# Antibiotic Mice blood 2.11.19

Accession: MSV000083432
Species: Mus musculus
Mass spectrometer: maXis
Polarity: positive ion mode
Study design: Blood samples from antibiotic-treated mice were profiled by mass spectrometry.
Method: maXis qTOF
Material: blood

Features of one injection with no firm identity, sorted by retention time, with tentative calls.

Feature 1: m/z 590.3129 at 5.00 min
peak 184.075 999 / peak 104.104 163 / peak 195.091 104 / peak 185.074 101 / peak 258.110 78 [C8H21NO6P+] / peak 556.278 75 / peak 226.121 67 [C8H21NO4P+] / peak 514.182 64 / peak 147.130 62 / peak 137.019 56 / peak 288.128 55 / peak 306.146 55 [C13H25NO5P+] / peak 338.114 53 / peak 129.108 52
Assignment: Tentative composition C28H49NO10P+.
Structure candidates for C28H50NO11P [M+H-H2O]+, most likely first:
- 2-(prostaglandin G2)-glycero-3-phosphocholine, CCCCCC(C=CC1C2CC(OO2)C1CC=CCCCC(=O)OC(CO)COP(=O)([O-])OCC[N+](C)(C)C)OO 0.28
- other 0.72

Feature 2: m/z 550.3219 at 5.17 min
peak 184.074 999 / peak 104.107 108 [C5H14NO+] / peak 185.081 102 [C9H13O4+] / peak 125.003 85 / peak 399.324 74 / peak 381.313 66 [C20H46O4P+] / peak 184.043 31 / peak 86.096 29 / peak 271.215 28 / peak 532.287 26 / peak 255.222 25 / peak 109.104 24 / peak 159.120 24 / peak 135.122 23 / peak 530.336 22 / peak 213.168 21 / peak 166.063 21 / peak 182.042 21
Assignment: Ion C26H49NO9P+, likely [M+H]+ of C26H48NO9P; structure open. Likely class: Glycerophospholipids.

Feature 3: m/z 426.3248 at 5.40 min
peak 355.266 999 [C24H35O2+ loss of H9NO3] / peak 356.272 292 / peak 145.103 167 / peak 273.186 134 / peak 213.163 132 [C16H21+] / peak 355.233 124 / peak 199.145 108 / peak 259.174 101 / peak 159.121 94 / peak 123.112 89 / peak 197.133 88 [C15H17+] / peak 245.165 86 / peak 254.201 86 / peak 183.117 84 [C14H15+] / peak 207.143 83 / peak 255.212 80 / peak 227.177 72 / peak 215.174 72
Assignment: Likely cholic acid, CC(CCC(=O)O)C1CCC2C3C(O)CC4CC(O)CCC4(C)C3CC(O)C12C or a close isomer (C24H40O5, [M+NH4]+). Likely class: Steroids and steroid derivatives.
Structure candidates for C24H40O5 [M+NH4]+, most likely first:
- cholic acid, CC(CCC(=O)O)C1CCC2C3C(O)CC4CC(O)CCC4(C)C3CC(O)C12C 0.28
- avicholic acid, CC(CCC(=O)O)C1C(O)CC2C3C(O)CC4CC(O)CCC4(C)C3CCC21C 0.07
- 1beta,3alpha,7alpha-Trihydroxy-5beta-cholan-24-oic Acid, CC(CCC(=O)O)C1CCC2C3C(O)CC4CC(O)CC(O)C4(C)C3CCC12C 0.06
- CC(C(=O)O)C(C)C1CCC2C3C(O)CC4CC(O)CCC4(C)C3CC(O)C12C 0.04
- other 0.55

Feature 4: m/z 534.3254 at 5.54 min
peak 184.076 999 / peak 104.107 221 [C5H14NO+] / peak 125.000 133 [C2H6O4P+] / peak 462.278 128 [C26H41NO4P+ loss of H8O4] / peak 126.022 117 / peak 337.259 111 / peak 227.144 93 [C16H19O+] / peak 86.099 89 / peak 463.278 59 / peak 209.133 55 [C16H17+] / peak 175.149 36 / peak 208.065 36 / peak 185.076 33 / peak 223.153 32 / peak 173.127 31 / peak 241.188 31 / peak 507.314 31 / peak 145.102 30
Assignment: Tentative composition C26H49NO8P+. This scan alone may not settle the call.

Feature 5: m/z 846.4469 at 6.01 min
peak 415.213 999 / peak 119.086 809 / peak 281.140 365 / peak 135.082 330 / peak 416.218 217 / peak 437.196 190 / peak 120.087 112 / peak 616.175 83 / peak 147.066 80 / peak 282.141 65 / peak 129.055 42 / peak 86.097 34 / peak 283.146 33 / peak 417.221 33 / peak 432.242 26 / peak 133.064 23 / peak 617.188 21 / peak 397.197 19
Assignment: Small ions: 135.082 C9H11O+, 119.086 C9H11+.

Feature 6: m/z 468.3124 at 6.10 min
peak 184.074 999 / peak 104.109 131 / peak 125.003 115 / peak 185.080 99 [C9H13O4+] / peak 285.238 74 / peak 86.101 51 / peak 185.049 46 / peak 95.067 44 / peak 282.935 43 / peak 175.155 43 / peak 415.324 41 / peak 201.162 37 / peak 107.087 36 / peak 145.046 34 / peak 121.104 30 / peak 232.962 29
Assignment: Composition C22H47NO7P+; not identified further. Likely class: Glycerophospholipids. This scan alone may not settle the call.

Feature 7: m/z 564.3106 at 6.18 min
peak 505.236 999 [C25H39NaO7P+ loss of C3H9N] / peak 104.108 708 [C5H14NO+] / peak 184.075 434 / peak 146.981 346 [C2H5NaO4P+] / peak 506.241 319 / peak 237.221 139 / peak 359.263 119 / peak 143.086 96 [C11H11+] / peak 564.311 92 [C28H48NNaO7P+ (precursor)] / peak 86.091 75 / peak 381.240 73 / peak 341.182 71 / peak 268.037 65 / peak 477.178 65 / peak 313.217 61 [C21H29O2+] / peak 163.116 59 / peak 173.130 59 / peak 193.198 53
Assignment: Probably LPC 20:5, C28H48NO7P, as [M+Na]+.

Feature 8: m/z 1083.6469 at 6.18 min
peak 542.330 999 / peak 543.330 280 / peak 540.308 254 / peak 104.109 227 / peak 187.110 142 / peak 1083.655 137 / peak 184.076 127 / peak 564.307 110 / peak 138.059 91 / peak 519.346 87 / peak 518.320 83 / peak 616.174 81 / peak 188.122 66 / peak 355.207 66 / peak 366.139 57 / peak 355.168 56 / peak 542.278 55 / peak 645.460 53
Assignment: Composition C56H97N2O14P2+; not identified further. Another ion of the same compound would help confirm this. Much of the strong signal is not assigned to this ion.

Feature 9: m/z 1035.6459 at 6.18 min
peak 518.329 999 / peak 519.333 220 / peak 1035.649 213 [C52H97N2O14P2+ (precursor)] / peak 184.075 201 / peak 104.107 145 [C5H14NO+] / peak 542.334 65 / peak 543.344 38 / peak 520.326 37 / peak 540.312 35 / peak 500.314 34 / peak 494.337 34 / peak 518.225 33 / peak 616.183 29 / peak 495.331 26 / peak 542.240 24 / peak 366.148 22 / peak 168.070 19 / peak 84.043 19
Assignment: Tentative composition C52H97N2O14P2+. Likely class: Glycerophospholipids.

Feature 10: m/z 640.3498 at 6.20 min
peak 337.276 999 [C21H37O3+] / peak 170.080 342 [C8H12NO3+] / peak 338.279 281 / peak 188.090 247 / peak 361.275 170 [C23H37O3+] / peak 140.073 146 / peak 165.090 115 [C10H13O2+] / peak 263.241 113 / peak 152.073 97 / peak 206.100 97 / peak 324.101 85 / peak 201.161 70 / peak 86.064 66 / peak 339.275 64 / peak 162.020 63 / peak 283.019 62 / peak 224.100 61 / peak 538.300 58
Assignment: Tentatively CCCCCC=CCC=CCCCCCCCC(=O)OCC(O)COP(=O)(O)OCCNCC1(O)OCC(O)C(O)C1O or a related isomer (C29H54NO12P, [M+H]+).
Structure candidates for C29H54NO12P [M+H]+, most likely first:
- CCCCCC=CCC=CCCCCCCCC(=O)OCC(O)COP(=O)(O)OCCNCC1(O)OCC(O)C(O)C1O 0.30
- CCCCCC=CCC=CCCCCCCCC(=O)OC(CO)COP(=O)(O)OCCNCC1(O)OCC(O)C(O)C1O 0.21
- Hexosyl LPE 18:2, CCCCCC=CCC=CCCCCCCCC(=O)OC(CO)COP(=O)(O)OCCNC1OC(CO)C(O)C(O)C1O 0.16
- other 0.33

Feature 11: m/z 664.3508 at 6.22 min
peak 361.275 999 [C23H37O3+] / peak 188.092 368 [C8H14NO4+] / peak 362.282 281 / peak 140.070 276 [C7H10NO2+] / peak 152.072 246 [C8H10NO2+] / peak 170.083 209 / peak 184.073 150 / peak 206.101 148 [C8H16NO5+] / peak 203.177 135 / peak 580.304 109 [C30H47NO8P+ loss of CH8O4] / peak 122.063 108 / peak 282.083 93 [C9H16NO9+] / peak 129.057 87 / peak 105.072 85 / peak 216.068 85 / peak 294.078 73 [C17H12NO4+] / peak 562.294 66 [C30H45NO7P+] / peak 171.116 63 [C13H15+]
Assignment: Ion C31H55NO12P+, likely [M+H]+ of C31H54NO12P; structure open.
Structure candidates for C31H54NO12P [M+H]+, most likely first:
- CCCCCC=CCC=CCC=CCC=CCCCC(=O)OC(CO)COP(=O)(O)OCCNCC1(O)OCC(O)C(O)C1O (in silico) 0.13
- CCCCCC=CCC=CCC=CCC=CCCCC(=O)OCC(O)COP(=O)(O)OCCNCC1(O)OCC(O)C(O)C1O (in silico) 0.06
- other 0.81

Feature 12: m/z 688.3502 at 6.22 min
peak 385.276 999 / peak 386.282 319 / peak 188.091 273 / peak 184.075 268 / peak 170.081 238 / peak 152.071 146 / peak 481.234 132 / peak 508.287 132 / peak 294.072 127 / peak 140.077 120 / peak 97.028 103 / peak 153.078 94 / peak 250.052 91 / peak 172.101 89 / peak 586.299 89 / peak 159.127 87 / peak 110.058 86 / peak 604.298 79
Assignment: Losses from the precursor: C6H12O6 to 508.287. Small ions: 152.071 C8H10NO2+.

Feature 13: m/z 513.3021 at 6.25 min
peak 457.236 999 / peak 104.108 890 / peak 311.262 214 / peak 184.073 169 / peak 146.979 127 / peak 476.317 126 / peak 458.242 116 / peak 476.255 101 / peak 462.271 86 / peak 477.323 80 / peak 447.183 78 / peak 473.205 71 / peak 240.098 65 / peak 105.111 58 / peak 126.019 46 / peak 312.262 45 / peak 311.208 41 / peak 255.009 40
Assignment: Losses from the precursor: C4H8 to 457.236. Small ions: 104.108 C5H14NO+. Possible markers: 104.108 (choline). Ranked ion formulas (unconfirmed): C26H45N2O6S+ 0.10.

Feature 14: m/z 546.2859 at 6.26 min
peak 361.276 999 [C23H37O3+] / peak 203.181 514 [C15H23+] / peak 119.083 368 / peak 133.103 298 / peak 93.070 279 [C7H9+] / peak 121.103 269 / peak 362.279 227 / peak 98.984 220 [H4O4P+] / peak 91.054 215 [C7H7+] / peak 109.104 205 / peak 147.117 183 [C11H15+] / peak 135.118 170 [C10H15+] / peak 269.228 164 [C20H29+] / peak 184.076 158 / peak 143.086 149 [C11H11+] / peak 97.065 145 [C6H9O+] / peak 171.117 137 [C13H15+] / peak 131.085 137 [C10H11+]
Assignment: Probably LPS 20:4, C26H44NO9P, as [M+H]+.

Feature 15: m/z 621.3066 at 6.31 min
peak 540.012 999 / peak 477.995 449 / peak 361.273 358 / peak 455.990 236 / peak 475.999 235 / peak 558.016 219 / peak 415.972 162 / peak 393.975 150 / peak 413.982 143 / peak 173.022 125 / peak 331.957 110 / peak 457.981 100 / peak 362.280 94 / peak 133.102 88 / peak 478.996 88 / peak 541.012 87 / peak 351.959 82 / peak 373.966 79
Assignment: Composition C29H50O12P+; not identified further. Much of the strong signal is not assigned to this ion.

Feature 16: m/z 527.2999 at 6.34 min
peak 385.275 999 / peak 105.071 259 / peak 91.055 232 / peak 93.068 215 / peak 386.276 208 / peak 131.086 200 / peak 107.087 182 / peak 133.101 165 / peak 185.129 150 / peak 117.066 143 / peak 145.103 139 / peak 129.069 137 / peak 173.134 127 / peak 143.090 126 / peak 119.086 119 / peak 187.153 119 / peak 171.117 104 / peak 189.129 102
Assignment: Composition C27H45NO7P+; not identified further. Likely class: Glycerophospholipids. What was isolated is the M+1 isotope of that ion.

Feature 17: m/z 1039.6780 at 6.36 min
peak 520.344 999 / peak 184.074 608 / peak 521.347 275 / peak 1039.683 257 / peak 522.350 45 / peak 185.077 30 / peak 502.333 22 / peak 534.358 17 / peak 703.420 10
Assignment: Tentative composition C52H101N2O14P2+. Much of the strong signal is not assigned to this ion.

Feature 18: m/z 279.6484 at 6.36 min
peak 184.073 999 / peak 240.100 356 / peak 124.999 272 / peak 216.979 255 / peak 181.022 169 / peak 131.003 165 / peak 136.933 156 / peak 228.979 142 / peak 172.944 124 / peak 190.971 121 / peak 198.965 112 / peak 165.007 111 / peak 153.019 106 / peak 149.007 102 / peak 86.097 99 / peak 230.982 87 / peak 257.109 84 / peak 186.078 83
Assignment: No annotation.

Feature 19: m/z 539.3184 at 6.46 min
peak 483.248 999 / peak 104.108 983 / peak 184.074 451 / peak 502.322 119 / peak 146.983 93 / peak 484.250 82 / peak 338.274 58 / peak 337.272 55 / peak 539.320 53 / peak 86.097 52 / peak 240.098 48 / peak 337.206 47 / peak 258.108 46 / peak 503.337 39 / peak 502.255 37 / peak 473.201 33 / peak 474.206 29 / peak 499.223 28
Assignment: Small ions: 104.108 C5H14NO+, 86.097 C5H12N+. Possible markers: 104.108 (choline).

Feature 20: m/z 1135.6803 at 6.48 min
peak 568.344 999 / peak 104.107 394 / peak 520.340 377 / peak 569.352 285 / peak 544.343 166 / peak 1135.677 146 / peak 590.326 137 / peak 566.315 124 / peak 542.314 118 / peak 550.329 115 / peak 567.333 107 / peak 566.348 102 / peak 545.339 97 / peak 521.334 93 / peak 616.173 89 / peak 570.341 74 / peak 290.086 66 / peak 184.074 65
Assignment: Tentative composition C60H101N2O14P2+. This scan alone may not settle the call. Much of the strong signal is not assigned to this ion.

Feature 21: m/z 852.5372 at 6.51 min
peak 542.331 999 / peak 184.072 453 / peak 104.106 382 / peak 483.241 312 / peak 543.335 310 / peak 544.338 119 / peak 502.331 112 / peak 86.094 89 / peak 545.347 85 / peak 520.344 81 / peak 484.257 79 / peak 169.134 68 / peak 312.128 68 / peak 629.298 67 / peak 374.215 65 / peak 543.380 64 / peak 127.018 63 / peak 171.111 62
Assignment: Small ions: 104.106 C5H14NO+. Possible markers: 104.106 (choline).

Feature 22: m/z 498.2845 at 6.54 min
peak 313.277 999 / peak 184.075 876 / peak 155.011 222 [C3H8O5P+] / peak 98.984 177 [H4O4P+] / peak 314.279 168 / peak 173.022 131 / peak 326.273 83 / peak 124.999 71 [C2H6O4P+] / peak 95.087 65 [C7H11+] / peak 109.099 57 / peak 239.241 52 / peak 185.076 48 / peak 327.273 35 / peak 257.249 30 / peak 88.039 26 / peak 104.108 24 / peak 315.282 24 / peak 86.096 23
Assignment: Composition C22H45NO9P+; not identified further.

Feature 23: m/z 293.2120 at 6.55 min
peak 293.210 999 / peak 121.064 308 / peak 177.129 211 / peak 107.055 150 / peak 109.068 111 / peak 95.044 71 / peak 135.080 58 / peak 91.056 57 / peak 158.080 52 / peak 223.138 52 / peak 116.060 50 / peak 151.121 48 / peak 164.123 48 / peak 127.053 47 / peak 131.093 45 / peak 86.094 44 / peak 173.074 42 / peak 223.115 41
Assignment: Tentative composition C18H29O3+.

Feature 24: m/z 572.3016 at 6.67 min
peak 184.073 999 / peak 104.108 399 [C5H14NO+] / peak 387.292 235 [C25H39O3+] / peak 98.985 169 [H4O4P+] / peak 131.090 156 / peak 173.025 147 / peak 86.097 120 [C5H12N+] / peak 155.009 100 / peak 147.088 91 / peak 105.111 90 / peak 161.131 87 / peak 509.285 85 / peak 313.263 75 / peak 119.082 74 / peak 184.022 74 / peak 88.041 73 [C3H6NO2+] / peak 146.983 73 [C4H4O4P+] / peak 143.098 69
Assignment: Tentative composition C28H47NO9P+.

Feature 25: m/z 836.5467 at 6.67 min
peak 518.326 999 [C26H49NO7P+] / peak 104.107 387 [C5H14NO+] / peak 459.251 342 / peak 519.330 317 / peak 184.074 269 / peak 460.255 134 / peak 518.257 85 / peak 520.327 67 / peak 461.245 36 / peak 105.117 23 / peak 496.343 22 / peak 86.094 19 / peak 185.076 19 / peak 327.221 19 / peak 459.126 18 / peak 313.294 18 / peak 169.102 17 / peak 519.244 17
Assignment: Tentative composition C46H79NO10P+.
